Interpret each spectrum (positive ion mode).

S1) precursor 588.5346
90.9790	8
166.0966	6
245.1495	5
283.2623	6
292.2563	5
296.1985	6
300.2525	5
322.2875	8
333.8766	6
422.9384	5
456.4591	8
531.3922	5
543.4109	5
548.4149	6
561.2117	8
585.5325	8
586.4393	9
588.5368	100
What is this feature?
Ion formula probably C36H71NNaO3+. Another ion of the same compound would help confirm this. Eluted at 10.6 min.

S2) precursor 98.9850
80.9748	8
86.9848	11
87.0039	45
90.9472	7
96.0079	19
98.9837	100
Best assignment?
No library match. No formula scored well. Mass differences fit H2O to 80.9748. Eluted at 12.7 min.

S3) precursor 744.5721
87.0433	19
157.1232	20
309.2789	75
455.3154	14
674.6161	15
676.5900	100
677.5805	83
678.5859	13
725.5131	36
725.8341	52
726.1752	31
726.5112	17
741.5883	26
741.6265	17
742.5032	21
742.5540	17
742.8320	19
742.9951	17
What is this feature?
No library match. No formula scored well. Fragments with one fitting formula: 157.1232 C9H17O2+, 87.0433 C4H7O2+. Eluted at 10.8 min.

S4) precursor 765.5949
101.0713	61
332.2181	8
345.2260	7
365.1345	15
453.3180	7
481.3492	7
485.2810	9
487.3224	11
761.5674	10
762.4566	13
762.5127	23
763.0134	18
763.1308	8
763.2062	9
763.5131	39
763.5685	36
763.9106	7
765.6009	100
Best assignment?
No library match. No formula scored well. Fragments with one fitting formula: 101.0713 C4H9N2O+. Eluted at 10.2 min.

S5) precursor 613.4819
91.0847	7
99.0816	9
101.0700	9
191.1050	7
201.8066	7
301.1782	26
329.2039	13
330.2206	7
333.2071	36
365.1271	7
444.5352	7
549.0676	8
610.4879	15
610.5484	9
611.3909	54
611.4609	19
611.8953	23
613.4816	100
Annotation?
Ion formula probably C39H65O5+. This scan alone may not settle the call. Eluted at 9.8 min.

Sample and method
Species: Homo sapiens
Mass spectrometer: maXis
Material: feces
Dataset: Danone fermentation study
MassIVE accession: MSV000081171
